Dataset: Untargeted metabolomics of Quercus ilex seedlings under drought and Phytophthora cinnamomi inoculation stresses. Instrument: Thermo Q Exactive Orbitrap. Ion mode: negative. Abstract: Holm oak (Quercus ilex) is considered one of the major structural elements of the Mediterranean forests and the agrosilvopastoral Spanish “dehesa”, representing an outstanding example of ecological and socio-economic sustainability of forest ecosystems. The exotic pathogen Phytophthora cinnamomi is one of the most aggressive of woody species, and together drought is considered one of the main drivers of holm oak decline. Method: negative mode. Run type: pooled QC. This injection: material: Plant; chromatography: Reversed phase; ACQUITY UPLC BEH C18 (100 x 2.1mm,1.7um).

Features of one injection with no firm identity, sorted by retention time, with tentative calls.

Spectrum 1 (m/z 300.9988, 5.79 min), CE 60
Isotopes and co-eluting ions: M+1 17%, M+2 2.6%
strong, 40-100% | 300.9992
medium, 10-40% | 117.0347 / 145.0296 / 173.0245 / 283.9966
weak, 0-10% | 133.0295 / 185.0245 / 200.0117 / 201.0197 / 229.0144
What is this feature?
Composition C14H5O8-; not identified further.

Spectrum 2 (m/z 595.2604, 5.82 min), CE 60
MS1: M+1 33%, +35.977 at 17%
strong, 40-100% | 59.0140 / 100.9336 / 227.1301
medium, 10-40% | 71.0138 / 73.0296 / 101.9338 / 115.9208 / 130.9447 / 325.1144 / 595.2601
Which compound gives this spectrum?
Ion C26H43O15-, likely [M-H]- of C26H44O15; structure open.

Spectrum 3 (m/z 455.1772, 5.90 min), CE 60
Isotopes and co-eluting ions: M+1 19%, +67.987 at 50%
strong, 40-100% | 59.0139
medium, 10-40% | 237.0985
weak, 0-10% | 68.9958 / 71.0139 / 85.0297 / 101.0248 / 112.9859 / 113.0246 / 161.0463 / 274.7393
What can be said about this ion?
Ion formula probably C18H31O13-. Estimated probability 0.79.

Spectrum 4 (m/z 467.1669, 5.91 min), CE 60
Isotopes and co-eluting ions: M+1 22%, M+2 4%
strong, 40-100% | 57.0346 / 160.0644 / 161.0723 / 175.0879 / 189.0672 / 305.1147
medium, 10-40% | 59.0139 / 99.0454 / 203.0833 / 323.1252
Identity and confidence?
Losses from the precursor: C6H10O5 to 305.1147. Ion formula probably C21H27N2O10-. Estimated probability 0.63.

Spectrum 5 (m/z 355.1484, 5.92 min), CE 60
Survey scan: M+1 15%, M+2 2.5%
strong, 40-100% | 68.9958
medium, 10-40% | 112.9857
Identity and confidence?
Ion C14H22F3N2O5-, likely [M+CF3COO]- of C12H22N2O3; structure open. This ion alone may not settle the call. Estimated probability 0.79.

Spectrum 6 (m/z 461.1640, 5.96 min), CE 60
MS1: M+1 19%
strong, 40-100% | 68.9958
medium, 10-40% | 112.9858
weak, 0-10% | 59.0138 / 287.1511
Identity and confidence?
Ion formula probably C18H30NaO12-. This ion alone may not settle the call. Estimated probability 0.72.

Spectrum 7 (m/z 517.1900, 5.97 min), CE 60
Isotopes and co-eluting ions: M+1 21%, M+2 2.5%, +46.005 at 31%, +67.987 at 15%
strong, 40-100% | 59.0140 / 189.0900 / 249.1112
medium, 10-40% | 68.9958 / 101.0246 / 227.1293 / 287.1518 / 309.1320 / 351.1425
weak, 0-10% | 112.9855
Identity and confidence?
Ion C21H34NaO13-, likely [M-H+HCOONa]- of C20H34O11; structure open. This ion alone may not settle the call. Estimated probability 0.79.

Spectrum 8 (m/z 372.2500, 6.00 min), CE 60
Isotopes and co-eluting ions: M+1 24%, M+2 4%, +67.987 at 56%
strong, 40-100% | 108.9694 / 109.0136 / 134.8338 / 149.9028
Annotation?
Ion formula probably C18H34N3O5-. This scan alone may not settle the call. Much of the strong signal is not assigned to this ion.

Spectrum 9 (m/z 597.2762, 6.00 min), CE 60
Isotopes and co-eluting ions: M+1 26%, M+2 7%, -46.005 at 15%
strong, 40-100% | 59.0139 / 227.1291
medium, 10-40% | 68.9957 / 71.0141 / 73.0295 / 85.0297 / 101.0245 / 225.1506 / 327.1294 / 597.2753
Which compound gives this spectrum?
Ion formula probably C26H45O15-. Estimated probability 0.87.

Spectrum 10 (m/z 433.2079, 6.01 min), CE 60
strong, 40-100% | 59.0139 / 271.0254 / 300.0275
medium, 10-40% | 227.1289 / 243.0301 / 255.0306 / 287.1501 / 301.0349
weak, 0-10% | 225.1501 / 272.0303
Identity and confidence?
Composition C20H33O10-; not identified further. Much of the strong signal is not assigned to this ion. The spectrum may be mixed.

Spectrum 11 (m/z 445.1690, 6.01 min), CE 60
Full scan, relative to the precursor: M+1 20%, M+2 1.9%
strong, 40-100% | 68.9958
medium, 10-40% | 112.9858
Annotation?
Ion formula probably C18H30NaO11-. This ion alone may not settle the call. Estimated probability 0.77.

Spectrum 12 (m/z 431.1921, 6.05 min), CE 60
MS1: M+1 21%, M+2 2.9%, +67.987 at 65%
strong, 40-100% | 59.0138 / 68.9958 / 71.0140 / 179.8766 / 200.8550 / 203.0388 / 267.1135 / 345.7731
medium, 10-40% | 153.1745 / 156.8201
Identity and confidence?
Ion formula probably C20H31O10-. Much of the strong signal is not assigned to this ion.

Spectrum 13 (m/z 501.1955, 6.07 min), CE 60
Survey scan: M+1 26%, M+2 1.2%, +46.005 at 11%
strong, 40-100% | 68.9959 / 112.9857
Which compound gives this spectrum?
Ion C21H34NaO12-, likely [M-H+HCOONa]- of C20H34O10; structure open. This ion alone may not settle the call. Estimated probability 0.89.

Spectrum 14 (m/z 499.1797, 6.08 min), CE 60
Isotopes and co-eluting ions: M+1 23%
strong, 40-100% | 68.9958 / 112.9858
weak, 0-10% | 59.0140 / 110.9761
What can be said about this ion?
Ion formula probably C21H32NaO12-. This ion alone may not settle the call. Estimated probability 0.72.

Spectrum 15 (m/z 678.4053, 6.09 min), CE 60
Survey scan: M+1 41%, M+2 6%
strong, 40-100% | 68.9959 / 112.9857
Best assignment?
Ion formula probably C32H57N5NaO9-. This ion alone may not settle the call. Estimated probability 0.78.

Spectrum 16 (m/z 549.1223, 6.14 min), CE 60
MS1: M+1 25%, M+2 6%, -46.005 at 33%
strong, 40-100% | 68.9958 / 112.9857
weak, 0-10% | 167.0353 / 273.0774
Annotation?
Ion formula probably C23H26NaO14-. This ion alone may not settle the call. Estimated probability 0.86.

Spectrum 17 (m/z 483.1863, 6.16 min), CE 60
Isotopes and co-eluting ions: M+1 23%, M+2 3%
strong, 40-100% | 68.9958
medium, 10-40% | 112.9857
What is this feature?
Ion formula probably C21H32NaO11-. This ion alone may not settle the call. Estimated probability 0.70.

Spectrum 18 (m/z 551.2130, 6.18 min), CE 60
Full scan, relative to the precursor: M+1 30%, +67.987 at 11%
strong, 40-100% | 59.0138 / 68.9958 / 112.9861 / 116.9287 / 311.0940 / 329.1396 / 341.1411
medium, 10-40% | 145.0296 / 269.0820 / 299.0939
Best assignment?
Composition C27H35O12-; not identified further.

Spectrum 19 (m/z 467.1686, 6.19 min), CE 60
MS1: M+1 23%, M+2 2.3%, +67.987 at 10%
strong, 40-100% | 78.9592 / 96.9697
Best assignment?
Ion formula probably C19H32O11P-. Estimated probability 0.60.

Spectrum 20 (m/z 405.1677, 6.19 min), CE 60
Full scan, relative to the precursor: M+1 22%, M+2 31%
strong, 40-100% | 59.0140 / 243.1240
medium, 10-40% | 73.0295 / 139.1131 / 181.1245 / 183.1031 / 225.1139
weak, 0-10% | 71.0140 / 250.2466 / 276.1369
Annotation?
Fragments with one fitting formula: 139.1131 C9H15O-, 73.0295 C3H5O2-, 71.0140 C3H3O2-, 59.0140 C2H3O2-.

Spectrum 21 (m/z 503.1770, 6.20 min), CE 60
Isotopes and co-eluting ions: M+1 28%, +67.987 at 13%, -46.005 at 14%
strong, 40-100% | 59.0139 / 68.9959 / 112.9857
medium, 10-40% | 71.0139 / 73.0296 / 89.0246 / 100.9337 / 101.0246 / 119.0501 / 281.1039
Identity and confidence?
Composition C22H31O13-; not identified further. Estimated probability 0.99.

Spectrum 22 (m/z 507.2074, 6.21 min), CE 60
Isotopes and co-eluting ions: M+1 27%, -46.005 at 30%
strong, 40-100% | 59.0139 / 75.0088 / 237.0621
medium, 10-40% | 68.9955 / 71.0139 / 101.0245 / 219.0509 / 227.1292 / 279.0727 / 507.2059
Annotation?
Ion formula probably C22H35O13-. Estimated probability 0.63.

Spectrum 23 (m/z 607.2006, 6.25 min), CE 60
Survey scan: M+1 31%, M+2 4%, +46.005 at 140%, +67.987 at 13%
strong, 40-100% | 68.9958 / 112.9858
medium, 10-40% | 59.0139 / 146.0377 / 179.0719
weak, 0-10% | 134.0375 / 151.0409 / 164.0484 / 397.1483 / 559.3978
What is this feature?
Ion formula probably C27H36NaO14-. This ion alone may not settle the call. Estimated probability 0.86.

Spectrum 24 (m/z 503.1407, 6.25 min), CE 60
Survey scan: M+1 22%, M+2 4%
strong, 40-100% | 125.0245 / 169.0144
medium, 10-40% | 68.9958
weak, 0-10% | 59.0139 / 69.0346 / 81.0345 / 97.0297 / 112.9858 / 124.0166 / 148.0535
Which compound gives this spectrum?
Ion C21H27O14-, likely [M-H]- of C21H28O14; structure open. Estimated probability 0.83.

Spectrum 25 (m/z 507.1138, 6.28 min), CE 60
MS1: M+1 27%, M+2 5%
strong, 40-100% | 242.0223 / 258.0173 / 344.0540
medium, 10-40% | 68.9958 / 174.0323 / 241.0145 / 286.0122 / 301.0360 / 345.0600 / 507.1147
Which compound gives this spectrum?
Tentatively Syringetin-3-O-glucoside, COc1cc(-c2oc3cc(O)cc(O)c3c(=O)c2OC2OC(CO)C(O)C(O)C2O)cc(OC)c1O or a related isomer (C23H24O13, [M-H]-). Likely class: Flavonoids. Estimated probability 0.52.
Possible structures for C23H24O13 [M-H]- (probability): Syringetin-3-O-glucoside, COc1cc(-c2oc3cc(O)cc(O)c3c(=O)c2OC2OC(CO)C(O)C(O)C2O)cc(OC)c1O, p=0.20; not listed, p=0.80

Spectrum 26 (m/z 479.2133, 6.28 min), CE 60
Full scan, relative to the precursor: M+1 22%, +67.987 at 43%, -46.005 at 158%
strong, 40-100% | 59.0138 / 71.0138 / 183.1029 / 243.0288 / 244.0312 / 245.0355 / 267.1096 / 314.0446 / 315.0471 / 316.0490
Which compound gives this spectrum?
Composition C21H35O12-; not identified further. This scan alone may not settle the call.

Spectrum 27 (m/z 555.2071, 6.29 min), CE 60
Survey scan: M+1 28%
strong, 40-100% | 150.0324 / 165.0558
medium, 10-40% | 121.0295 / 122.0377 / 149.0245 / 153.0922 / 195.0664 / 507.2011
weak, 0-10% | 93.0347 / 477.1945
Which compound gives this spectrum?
Ion formula probably C26H35O13-. Estimated probability 0.64.

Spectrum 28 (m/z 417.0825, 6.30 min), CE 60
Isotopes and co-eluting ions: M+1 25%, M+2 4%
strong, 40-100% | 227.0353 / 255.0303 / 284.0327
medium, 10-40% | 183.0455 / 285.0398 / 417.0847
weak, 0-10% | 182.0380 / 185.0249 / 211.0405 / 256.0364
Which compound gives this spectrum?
Losses from the precursor: C5H8O4 to 285.0398, C6H10O5 to 255.0303. [M-H]- of C20H18O10; probably Juglanin, O=c1c(OC2OC(CO)C(O)C2O)c(-c2ccc(O)cc2)oc2cc(O)cc(O)c12 or a near isomer. Estimated probability 0.83.
Possible structures for C20H18O10 [M-H]- (probability): Juglanin, O=c1c(OC2OC(CO)C(O)C2O)c(-c2ccc(O)cc2)oc2cc(O)cc(O)c12, p=0.20; Kaempferol-3-O-arabinoside, O=c1c(OC2OCC(O)C(O)C2O)c(-c2ccc(O)cc2)oc2cc(O)cc(O)c12, p=0.14; not listed, p=0.66

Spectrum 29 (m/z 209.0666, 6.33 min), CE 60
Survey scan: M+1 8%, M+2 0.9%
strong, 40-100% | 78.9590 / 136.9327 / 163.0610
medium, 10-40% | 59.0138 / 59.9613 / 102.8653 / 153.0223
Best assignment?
Losses from the precursor: CH2O2 to 163.0610. Composition C7H13O7-; not identified further. Much of the strong signal is not assigned to this ion.

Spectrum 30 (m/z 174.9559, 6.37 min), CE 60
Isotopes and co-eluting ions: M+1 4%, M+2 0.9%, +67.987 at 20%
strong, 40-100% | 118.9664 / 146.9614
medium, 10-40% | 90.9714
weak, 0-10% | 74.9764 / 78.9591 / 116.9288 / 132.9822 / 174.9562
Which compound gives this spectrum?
Reads as calcium adduct ion (CaC3H3O6-). Estimated probability 0.89.

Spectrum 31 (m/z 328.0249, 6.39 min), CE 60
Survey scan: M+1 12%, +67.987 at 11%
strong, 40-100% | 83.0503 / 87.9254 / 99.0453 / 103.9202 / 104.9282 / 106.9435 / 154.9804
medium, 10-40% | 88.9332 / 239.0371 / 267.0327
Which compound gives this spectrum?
Likely inorganic or metal-containing ion. Estimated probability 0.80.

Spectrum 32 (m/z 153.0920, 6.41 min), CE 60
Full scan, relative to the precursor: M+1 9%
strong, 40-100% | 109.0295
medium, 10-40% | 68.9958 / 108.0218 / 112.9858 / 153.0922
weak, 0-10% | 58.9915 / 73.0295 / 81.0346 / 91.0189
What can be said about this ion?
Ion C9H13O2-, likely [M-H]- of C9H14O2; structure open. Estimated probability 0.86.

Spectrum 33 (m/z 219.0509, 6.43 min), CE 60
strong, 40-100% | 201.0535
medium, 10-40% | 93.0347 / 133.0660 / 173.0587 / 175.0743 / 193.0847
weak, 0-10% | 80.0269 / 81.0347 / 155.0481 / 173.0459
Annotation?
Composition C8H11O7-; not identified further. Much of the strong signal is not assigned to this ion. The spectrum may be mixed.

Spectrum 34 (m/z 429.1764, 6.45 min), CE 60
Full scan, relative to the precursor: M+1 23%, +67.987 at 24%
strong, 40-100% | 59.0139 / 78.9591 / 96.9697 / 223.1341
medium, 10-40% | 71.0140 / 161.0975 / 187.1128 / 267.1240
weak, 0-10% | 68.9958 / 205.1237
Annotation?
Losses from the precursor: C6H10O5 to 267.1240. Ion C20H29O10-, likely [M-H]- of C20H30O10; structure open. Estimated probability 0.86.
